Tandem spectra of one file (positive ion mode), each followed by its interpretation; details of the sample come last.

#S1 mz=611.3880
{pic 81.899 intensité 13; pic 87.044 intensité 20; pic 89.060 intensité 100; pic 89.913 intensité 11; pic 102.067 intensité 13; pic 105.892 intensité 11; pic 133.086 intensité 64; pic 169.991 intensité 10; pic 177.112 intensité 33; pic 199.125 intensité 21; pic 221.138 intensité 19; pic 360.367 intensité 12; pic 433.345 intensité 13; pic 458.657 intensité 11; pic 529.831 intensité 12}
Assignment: By mass alone: 89.060 C4H9O2+, 87.044 C4H7O2+. Commonly read as 89.060 (polyethylene glycol unit), though other structures fit. No formula scored well. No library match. The spectrum may be mixed. Retention time: 4 s. Energy setting: 35.

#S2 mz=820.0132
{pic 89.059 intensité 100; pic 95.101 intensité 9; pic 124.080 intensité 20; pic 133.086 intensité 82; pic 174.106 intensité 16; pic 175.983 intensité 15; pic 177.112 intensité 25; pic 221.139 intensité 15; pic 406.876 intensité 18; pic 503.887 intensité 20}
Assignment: By mass alone: 89.059 C4H9O2+. Commonly read as 89.059 (polyethylene glycol unit), though other structures fit. No formula scored well. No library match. The spectrum may be mixed. Retention time: 6 s. Energy setting: 35.

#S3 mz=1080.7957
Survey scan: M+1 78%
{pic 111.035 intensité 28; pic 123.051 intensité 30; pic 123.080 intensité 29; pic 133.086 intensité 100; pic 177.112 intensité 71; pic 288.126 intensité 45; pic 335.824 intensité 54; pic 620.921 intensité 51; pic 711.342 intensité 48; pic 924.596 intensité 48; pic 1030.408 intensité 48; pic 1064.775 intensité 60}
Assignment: Best ion formula, uncertain: C54H114NO19+. The call may need more than this one scan. Retention time: 15 s. Energy setting: 35.

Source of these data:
MS platform: Obitrap ID-X Tribrid
Method: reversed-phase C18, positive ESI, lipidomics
Run type: pooled QC
Sample metadata: material: Bone
Project: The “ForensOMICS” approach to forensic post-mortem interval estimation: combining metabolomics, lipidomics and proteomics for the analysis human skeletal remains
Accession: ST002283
